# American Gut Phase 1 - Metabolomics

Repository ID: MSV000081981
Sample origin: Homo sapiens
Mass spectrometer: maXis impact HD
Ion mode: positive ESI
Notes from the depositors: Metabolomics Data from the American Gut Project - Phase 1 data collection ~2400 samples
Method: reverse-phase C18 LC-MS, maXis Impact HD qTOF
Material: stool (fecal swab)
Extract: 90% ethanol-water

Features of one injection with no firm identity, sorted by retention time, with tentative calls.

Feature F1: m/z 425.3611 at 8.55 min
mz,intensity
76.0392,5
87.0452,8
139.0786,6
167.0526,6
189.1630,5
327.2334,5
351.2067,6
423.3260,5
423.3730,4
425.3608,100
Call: Best ion formula, uncertain: C26H49O4+. This scan alone may not settle the call.

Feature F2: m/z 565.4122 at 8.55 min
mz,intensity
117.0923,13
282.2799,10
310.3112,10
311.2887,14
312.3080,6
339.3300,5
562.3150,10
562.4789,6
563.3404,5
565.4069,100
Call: Composition C33H57O7+; not identified further. This scan alone may not settle the call.

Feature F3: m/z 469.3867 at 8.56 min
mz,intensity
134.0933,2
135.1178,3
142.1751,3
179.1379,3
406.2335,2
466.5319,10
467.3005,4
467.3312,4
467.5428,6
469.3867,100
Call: Best ion formula, uncertain: C26H54NaO5+. Another ion of the same compound would help confirm this.
